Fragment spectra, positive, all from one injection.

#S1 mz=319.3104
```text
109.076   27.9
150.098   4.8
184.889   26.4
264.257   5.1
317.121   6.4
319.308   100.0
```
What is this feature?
Ion formula probably C21H39N2+. tR 8.8 min.

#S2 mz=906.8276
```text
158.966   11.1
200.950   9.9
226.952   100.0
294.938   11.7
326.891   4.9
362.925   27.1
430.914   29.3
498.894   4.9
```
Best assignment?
Probably not a sample metabolite as such: salt cluster ion, C13H13O26Na14+. tR 9.6 min.

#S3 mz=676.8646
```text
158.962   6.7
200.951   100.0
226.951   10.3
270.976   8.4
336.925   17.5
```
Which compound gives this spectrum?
Reads as inorganic or metal-containing ion. tR 9.1 min.

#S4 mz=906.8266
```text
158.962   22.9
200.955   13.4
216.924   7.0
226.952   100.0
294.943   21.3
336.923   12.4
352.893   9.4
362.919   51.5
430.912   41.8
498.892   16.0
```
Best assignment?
Probably not a sample metabolite as such: salt cluster ion, C13H13O26Na14+. tR 9.5 min.

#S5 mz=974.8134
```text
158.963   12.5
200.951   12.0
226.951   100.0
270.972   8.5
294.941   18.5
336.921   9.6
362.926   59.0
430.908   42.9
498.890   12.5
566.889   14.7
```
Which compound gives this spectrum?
Ion formula probably C63H108NO6+. A better scan would help confirm this. Some main peaks are unassigned, so the spectrum may be mixed. tR 9.8 min.

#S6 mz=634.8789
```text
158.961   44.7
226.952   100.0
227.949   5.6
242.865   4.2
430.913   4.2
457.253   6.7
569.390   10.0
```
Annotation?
Reads as inorganic or metal-containing ion. tR 9.4 min.

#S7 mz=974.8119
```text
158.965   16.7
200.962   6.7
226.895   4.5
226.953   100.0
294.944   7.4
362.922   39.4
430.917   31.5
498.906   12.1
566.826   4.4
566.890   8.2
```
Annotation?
Probably not a sample metabolite as such: salt cluster ion, C14H14O28Na15+. tR 9.9 min.

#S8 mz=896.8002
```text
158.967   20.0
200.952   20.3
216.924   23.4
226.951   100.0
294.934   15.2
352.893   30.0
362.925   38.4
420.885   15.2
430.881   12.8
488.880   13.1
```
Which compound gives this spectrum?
Probably not a sample metabolite as such: salt cluster ion, C12H12O24ClNa14+. tR 10.3 min.

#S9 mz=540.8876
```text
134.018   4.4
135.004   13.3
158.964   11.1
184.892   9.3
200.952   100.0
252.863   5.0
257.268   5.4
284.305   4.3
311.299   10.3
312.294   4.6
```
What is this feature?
Reads as inorganic or metal-containing ion. tR 8.8 min.

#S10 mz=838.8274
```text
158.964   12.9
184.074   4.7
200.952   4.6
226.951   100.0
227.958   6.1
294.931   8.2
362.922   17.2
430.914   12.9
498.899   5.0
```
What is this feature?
Probably not a sample metabolite as such: salt cluster ion, C12H12O24Na13+. tR 9.4 min.

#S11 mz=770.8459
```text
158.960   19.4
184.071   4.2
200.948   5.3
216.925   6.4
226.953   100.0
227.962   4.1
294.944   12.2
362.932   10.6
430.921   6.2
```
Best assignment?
Probably not a sample metabolite as such: salt cluster ion, C11H7O18F6Na10+. tR 9.5 min.

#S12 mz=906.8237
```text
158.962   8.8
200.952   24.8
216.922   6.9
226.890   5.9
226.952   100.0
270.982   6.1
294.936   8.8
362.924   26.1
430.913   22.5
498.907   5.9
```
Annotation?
Probably not a sample metabolite as such: salt cluster ion, C13H13O26Na14+. A better scan would help confirm this. tR 9.4 min.

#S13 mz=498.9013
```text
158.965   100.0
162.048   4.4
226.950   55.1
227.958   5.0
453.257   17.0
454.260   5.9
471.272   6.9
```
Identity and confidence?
Reads as inorganic or metal-containing ion. tR 9.8 min.

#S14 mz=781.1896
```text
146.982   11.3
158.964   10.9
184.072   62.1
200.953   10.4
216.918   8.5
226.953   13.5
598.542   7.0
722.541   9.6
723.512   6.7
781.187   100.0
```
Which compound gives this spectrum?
Reads as siloxane background ion. A better scan would help confirm this. tR 8.9 min.

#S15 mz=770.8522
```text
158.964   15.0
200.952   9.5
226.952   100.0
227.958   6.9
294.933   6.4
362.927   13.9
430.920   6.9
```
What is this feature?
Probably not a sample metabolite as such: salt cluster ion, C11H7O18F6Na10+. tR 9.5 min.

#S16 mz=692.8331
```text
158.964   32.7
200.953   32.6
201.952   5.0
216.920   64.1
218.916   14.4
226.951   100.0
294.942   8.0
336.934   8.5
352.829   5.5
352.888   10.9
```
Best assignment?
Reads as inorganic or metal-containing ion. tR 9.6 min.

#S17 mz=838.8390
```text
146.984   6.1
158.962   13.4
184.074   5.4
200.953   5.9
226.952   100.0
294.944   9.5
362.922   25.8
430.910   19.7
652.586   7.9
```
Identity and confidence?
Probably not a sample metabolite as such: salt cluster ion, C12H8O20F6Na11+. tR 9.4 min.

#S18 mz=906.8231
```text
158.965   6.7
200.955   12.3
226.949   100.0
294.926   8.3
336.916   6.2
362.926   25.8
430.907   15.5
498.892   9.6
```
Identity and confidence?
Probably not a sample metabolite as such: salt cluster ion, C13H13O26Na14+. tR 9.6 min.

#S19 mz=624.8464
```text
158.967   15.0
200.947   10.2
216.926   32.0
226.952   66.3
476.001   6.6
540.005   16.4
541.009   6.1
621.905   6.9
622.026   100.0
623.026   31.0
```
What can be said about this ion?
Reads as inorganic or metal-containing ion. A better scan would help confirm this. tR 9.6 min.

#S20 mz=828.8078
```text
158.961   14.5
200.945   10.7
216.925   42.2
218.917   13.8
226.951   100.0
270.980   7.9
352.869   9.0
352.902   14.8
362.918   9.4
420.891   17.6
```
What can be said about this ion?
Probably not a sample metabolite as such: salt cluster ion, C11H11O22ClNa13+. A better scan would help confirm this. tR 9.4 min.

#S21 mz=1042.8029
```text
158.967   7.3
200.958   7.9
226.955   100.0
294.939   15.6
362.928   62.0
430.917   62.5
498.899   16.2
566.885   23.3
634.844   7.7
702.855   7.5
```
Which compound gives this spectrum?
Probably not a sample metabolite as such: salt cluster ion, C15H13O28F3Na15+. tR 10.0 min.

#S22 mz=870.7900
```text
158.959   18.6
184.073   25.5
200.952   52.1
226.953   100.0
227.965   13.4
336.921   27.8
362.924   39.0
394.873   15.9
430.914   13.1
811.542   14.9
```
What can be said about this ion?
Ion formula probably C56H104NO5+. Some main peaks are unassigned, so the spectrum may be mixed. tR 9.0 min.

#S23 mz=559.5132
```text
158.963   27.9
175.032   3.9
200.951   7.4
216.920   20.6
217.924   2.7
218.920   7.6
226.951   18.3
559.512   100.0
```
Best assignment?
Reads as inorganic or metal-containing ion. tR 9.9 min.

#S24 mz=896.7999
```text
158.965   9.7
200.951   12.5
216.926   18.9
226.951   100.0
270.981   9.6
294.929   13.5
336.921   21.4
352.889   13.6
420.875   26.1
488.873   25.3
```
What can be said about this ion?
Probably not a sample metabolite as such: salt cluster ion, C12H12O24ClNa14+. A better scan would help confirm this. tR 9.7 min.

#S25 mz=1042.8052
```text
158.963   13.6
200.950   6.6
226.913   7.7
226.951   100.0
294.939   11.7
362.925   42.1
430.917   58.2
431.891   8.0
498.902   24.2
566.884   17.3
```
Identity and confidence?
Probably not a sample metabolite as such: salt cluster ion, C15H13O28F3Na15+. tR 10.4 min.

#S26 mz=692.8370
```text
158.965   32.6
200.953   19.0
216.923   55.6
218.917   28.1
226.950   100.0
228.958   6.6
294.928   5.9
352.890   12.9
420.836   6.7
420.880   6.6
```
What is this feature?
Reads as inorganic or metal-containing ion. tR 9.6 min.

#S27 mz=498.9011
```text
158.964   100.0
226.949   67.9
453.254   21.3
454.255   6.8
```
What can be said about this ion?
Reads as inorganic or metal-containing ion. tR 10.3 min.

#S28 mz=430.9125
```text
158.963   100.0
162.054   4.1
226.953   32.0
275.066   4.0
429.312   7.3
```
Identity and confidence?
Reads as inorganic or metal-containing ion. tR 9.0 min.

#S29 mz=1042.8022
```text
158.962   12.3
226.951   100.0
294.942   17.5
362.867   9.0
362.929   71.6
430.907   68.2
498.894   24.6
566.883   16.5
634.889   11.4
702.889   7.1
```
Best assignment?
Probably not a sample metabolite as such: salt cluster ion, C15H13O28F3Na15+. tR 10.3 min.

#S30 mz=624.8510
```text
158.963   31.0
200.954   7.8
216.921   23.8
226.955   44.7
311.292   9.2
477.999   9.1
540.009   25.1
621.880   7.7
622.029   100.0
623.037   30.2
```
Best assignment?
Reads as inorganic or metal-containing ion. A better scan would help confirm this. tR 9.6 min.

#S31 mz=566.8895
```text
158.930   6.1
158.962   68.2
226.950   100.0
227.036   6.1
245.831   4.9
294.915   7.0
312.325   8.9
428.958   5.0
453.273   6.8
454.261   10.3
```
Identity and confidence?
Reads as inorganic or metal-containing ion. A better scan would help confirm this. tR 9.0 min.

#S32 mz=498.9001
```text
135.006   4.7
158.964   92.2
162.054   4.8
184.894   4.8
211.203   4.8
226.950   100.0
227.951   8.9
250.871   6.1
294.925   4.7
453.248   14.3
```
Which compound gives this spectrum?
Reads as inorganic or metal-containing ion. tR 8.7 min.

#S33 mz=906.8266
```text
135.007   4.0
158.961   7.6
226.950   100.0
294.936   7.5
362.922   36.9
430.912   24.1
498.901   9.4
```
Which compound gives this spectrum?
Probably not a sample metabolite as such: salt cluster ion, C13H13O26Na14+. tR 10.1 min.

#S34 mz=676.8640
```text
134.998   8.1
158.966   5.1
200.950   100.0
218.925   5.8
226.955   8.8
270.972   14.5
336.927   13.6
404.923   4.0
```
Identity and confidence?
Reads as inorganic or metal-containing ion. tR 10.1 min.

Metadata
Source given for the study: animalia
MS platform: maXis
Preparation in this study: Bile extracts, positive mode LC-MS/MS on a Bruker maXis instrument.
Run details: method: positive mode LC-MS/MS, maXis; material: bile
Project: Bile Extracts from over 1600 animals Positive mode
Keywords: Bile Acids, Animals, Bile Salts
